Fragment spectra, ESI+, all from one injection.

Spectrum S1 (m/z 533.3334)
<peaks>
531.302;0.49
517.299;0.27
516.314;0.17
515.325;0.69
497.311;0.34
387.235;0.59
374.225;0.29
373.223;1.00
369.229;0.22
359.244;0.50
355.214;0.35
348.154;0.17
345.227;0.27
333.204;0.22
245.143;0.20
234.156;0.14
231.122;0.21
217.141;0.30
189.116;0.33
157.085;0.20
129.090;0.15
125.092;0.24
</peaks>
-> Ion formula probably C27H49O10+. This scan alone may not settle the call. RT 4.7 min.

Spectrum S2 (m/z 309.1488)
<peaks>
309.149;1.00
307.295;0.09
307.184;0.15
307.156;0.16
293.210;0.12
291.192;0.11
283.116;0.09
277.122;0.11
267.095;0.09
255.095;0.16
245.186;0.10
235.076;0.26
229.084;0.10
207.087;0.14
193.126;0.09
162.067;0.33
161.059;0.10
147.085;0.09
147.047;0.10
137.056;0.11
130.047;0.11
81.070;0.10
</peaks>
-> Ion formula probably C20H21O3+. RT 4.6 min.

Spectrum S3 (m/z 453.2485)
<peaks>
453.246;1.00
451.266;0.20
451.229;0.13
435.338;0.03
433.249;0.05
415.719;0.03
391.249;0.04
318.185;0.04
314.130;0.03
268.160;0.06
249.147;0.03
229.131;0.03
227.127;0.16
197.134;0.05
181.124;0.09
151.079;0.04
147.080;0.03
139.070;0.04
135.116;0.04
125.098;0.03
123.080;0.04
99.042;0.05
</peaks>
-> Ion formula probably C24H37O8+. This ion alone may not settle the call. RT 4.6 min.

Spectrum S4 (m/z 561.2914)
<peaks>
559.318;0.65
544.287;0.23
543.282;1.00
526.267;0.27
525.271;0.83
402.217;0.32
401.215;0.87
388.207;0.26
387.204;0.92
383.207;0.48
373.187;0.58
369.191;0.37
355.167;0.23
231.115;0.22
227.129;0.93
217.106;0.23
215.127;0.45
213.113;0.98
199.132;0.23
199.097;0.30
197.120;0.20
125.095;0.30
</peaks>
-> Neutral losses: H2O to 543.282, 2 H2O to 525.271. Formula candidates: C28H41N4O8+ (90% of fragment height). RT 4.5 min.

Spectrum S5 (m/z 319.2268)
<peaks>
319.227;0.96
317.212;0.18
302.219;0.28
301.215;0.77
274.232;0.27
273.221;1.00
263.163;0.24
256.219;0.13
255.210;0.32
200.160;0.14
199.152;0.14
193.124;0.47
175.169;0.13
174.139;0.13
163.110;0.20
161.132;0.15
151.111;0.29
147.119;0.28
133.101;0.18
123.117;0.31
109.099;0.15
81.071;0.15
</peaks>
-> C20H31O3+; most likely C20H30O3 as [M+H]+. No structure assigned. RT 4.6 min.
Candidates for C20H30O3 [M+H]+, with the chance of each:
- Steviol, C=C1CC23CCC4C(C)(C(=O)O)CCCC4(C)C2CCC1(O)C3 0.17
- 12-Hydroxyabietic acid, CC(C)C1=CC2=CCC3C(C)(C(=O)O)CCCC3(C)C2CC1O 0.04
- C=CC1(C)C=C2CCC3C(C)(C(=O)O)CCCC3(C)C2CC1O 0.04
- something else 0.75
Peak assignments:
- 81.071 = C6H9+
- 123.117 = C9H15+
- 133.101 = C10H13+
- 151.111 = C10H15O+
- 161.132 = C12H17+
- 174.139 = C13H18+•
- 175.169 = C10H23O2+
- 255.210 = C19H27+ loss of CH2O2 + H2O
- 263.163 = C16H23O3+ loss of C4H8
- 273.221 = C19H29O+ loss of CH2O2
- 301.215 = C20H29O2+ loss of H2O
- 319.227 = C20H31O3+ precursor

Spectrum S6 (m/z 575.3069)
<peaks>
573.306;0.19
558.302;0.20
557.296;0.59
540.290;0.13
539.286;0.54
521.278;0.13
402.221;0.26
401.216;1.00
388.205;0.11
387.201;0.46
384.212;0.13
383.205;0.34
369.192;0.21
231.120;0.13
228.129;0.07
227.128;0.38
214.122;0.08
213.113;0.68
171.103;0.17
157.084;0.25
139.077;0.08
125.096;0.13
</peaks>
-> Ion formula probably C28H47O12+. RT 4.7 min.
Peak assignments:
- 125.096 = C8H13O+
- 227.128 = C12H19O4+
- 369.192 = C19H29O7+
- 383.205 = C20H31O7+
- 384.212 = C20H32O7+•
- 387.201 = C19H31O8+
- 401.216 = C20H33O8+
- 539.286 = C28H43O10+ loss of 2 H2O
- 557.296 = C28H45O11+ loss of H2O

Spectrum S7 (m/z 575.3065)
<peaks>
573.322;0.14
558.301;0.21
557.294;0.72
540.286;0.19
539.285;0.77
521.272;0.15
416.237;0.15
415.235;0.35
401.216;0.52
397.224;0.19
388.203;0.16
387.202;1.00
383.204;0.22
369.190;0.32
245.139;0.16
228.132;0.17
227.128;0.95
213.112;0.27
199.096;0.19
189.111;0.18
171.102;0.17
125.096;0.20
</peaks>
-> Ion formula probably C28H47O12+. RT 4.7 min.
Peak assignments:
- 125.096 = C8H13O+
- 171.102 = C9H15O3+
- 189.111 = C9H17O4+
- 199.096 = C10H15O4+
- 213.112 = C11H17O4+
- 227.128 = C12H19O4+
- 245.139 = C12H21O5+
- 369.190 = C19H29O7+
- 383.204 = C20H31O7+
- 387.202 = C19H31O8+
- 401.216 = C20H33O8+
- 521.272 = C28H41O9+ loss of 3 H2O
- 539.285 = C28H43O10+ loss of 2 H2O
- 557.294 = C28H45O11+ loss of H2O
- 558.301 = C28H46O11+•

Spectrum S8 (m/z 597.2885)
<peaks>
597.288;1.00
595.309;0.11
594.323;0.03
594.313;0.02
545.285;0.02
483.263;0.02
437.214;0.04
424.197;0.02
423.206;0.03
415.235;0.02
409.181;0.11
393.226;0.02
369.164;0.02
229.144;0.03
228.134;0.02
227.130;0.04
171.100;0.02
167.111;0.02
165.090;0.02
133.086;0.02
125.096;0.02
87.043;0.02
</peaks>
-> Ion formula probably C28H46NaO12+. This scan alone may not settle the call. RT 4.7 min.

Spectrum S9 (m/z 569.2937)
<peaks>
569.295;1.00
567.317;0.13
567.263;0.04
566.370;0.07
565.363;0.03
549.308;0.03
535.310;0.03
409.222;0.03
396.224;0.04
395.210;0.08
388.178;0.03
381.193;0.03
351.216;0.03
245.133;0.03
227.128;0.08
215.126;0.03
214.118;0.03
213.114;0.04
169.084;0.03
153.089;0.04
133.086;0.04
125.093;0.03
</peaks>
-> Low-mass fragments fit 133.086 C6H13O3+. Often a marker: 133.086 (polyethylene glycol unit); isomers are possible. RT 4.6 min.

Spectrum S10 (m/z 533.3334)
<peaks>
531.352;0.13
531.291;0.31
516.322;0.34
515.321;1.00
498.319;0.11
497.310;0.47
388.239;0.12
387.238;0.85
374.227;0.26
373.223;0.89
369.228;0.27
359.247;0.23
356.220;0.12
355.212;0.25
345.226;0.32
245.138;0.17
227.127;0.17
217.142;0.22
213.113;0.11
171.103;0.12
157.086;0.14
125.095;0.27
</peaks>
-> C27H49O10+; most likely C27H48O10 as [M+H]+. No structure assigned. RT 4.7 min.
Peak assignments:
- 125.095 = C8H13O+
- 157.086 = C8H13O3+
- 217.142 = C11H21O4+
- 227.127 = C12H19O4+
- 245.138 = C12H21O5+
- 345.226 = C18H33O6+
- 355.212 = C19H31O6+
- 356.220 = C19H32O6+•
- 369.228 = C20H33O6+
- 373.223 = C19H33O7+
- 387.238 = C20H35O7+
- 497.310 = C27H45O8+ loss of 2 H2O
- 498.319 = C27H46O8+•
- 515.321 = C27H47O9+ loss of H2O

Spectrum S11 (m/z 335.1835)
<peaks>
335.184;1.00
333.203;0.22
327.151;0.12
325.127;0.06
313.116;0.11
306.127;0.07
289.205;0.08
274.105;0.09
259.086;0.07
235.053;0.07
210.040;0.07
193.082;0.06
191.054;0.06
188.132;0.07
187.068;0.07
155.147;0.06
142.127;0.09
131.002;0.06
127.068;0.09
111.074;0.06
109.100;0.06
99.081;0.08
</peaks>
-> Low-mass fragments fit 99.081 C6H11O+. RT 4.5 min.

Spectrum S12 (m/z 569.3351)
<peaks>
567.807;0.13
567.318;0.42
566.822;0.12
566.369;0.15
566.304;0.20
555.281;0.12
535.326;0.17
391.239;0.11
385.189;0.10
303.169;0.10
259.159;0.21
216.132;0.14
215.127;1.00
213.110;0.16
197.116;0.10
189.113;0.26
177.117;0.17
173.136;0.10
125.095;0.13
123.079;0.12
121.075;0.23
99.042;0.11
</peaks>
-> Low-mass fragments fit 121.075 C7H9N2+. RT 4.6 min.

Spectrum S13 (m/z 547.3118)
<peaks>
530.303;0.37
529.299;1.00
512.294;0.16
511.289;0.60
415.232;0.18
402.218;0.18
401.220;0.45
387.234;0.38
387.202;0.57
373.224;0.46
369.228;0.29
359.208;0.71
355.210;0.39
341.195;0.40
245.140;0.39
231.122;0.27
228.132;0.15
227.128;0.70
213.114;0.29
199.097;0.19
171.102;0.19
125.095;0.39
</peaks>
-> Ion formula probably C27H47O11+. RT 4.6 min.
Peak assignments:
- 125.095 = C8H13O+
- 171.102 = C9H15O3+
- 199.097 = C10H15O4+
- 227.128 = C12H19O4+
- 231.122 = C11H19O5+
- 341.195 = C18H29O6+
- 355.210 = C19H31O6+
- 369.228 = C20H33O6+
- 387.202 = C19H31O8+
- 415.232 = C21H35O8+
- 511.289 = C27H43O9+ loss of 2 H2O
- 529.299 = C27H45O10+ loss of H2O

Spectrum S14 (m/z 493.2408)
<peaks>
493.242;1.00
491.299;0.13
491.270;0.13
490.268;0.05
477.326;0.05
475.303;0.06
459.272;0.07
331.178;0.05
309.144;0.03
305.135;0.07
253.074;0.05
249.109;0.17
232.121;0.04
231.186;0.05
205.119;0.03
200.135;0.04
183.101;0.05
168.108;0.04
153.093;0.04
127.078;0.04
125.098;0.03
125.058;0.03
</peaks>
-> Ion formula probably C24H38NaO9+. This ion alone may not settle the call. RT 4.5 min.

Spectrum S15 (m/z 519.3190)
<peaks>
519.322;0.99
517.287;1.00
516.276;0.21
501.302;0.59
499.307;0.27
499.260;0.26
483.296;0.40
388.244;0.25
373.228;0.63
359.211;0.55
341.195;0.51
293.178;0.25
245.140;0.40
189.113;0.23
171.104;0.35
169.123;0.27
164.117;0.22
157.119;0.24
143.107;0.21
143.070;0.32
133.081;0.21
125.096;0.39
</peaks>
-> Neutral losses: 2 H2O to 483.296. Low-mass fragments fit 143.107 C8H15O2+, 143.070 C7H11O3+, 125.096 C8H13O+. RT 4.5 min.

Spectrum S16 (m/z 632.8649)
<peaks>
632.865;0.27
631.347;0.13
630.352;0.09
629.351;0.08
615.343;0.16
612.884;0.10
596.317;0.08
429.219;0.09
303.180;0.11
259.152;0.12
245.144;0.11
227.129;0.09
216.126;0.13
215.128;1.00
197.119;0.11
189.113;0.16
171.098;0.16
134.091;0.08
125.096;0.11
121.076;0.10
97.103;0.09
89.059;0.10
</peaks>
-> Low-mass fragments fit 125.096 C8H13O+, 121.076 C7H9N2+. RT 4.6 min.

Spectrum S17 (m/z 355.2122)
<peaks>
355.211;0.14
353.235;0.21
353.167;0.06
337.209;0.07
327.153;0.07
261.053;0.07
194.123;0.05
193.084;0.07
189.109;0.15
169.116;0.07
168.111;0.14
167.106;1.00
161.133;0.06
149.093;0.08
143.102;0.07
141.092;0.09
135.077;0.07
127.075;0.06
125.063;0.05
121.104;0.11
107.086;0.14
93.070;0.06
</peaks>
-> Ion formula probably C19H31O6+. This scan alone may not settle the call. RT 4.5 min.
Peak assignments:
- 93.070 = C7H9+
- 107.086 = C8H11+
- 127.075 = C7H11O2+
- 161.133 = C12H17+
- 167.106 = C10H15O2+
- 355.211 = C19H31O6+ precursor

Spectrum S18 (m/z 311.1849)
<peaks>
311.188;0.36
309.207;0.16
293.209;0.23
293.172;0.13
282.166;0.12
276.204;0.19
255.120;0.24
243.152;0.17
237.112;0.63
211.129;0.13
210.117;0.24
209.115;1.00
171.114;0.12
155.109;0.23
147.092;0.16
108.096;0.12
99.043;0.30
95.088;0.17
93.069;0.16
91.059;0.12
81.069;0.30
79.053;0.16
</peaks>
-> Ion formula probably C17H27O5+. Some main peaks are unassigned, so the spectrum may be mixed. RT 4.7 min.

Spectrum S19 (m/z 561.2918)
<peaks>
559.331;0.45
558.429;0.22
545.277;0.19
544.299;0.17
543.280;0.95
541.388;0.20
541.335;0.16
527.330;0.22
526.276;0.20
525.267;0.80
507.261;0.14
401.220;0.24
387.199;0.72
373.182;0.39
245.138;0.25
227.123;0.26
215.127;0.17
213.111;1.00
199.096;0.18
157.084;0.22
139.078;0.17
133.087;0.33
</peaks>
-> Neutral losses: H2O to 543.280, 3 H2O to 507.261. RT 4.5 min.

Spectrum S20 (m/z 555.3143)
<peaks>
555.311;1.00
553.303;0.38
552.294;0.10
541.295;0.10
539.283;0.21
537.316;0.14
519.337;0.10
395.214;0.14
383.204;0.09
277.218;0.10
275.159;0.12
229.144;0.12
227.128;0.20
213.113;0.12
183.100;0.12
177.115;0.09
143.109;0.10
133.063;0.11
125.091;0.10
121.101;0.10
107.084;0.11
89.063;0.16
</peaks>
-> Ion formula probably C27H48NaO10+. This ion alone may not settle the call. RT 4.7 min.

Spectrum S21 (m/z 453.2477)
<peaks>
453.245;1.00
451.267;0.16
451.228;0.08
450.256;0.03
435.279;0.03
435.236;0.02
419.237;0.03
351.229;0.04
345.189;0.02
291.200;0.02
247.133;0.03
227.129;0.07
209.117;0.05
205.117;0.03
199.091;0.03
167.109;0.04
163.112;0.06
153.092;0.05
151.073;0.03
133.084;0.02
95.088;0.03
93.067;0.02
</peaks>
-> Ion formula probably C24H37O8+. RT 4.5 min.

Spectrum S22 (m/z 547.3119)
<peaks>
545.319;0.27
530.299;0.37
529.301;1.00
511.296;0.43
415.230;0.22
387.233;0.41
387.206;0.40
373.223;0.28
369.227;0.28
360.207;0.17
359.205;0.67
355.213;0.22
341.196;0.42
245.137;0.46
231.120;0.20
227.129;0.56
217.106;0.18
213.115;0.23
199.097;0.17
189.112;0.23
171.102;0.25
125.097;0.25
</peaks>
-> Neutral losses: H2O to 529.301. Low-mass fragments fit 171.102 C9H15O3+. Formula candidates: C28H43N4O7+ (75% of fragment height). RT 4.6 min.
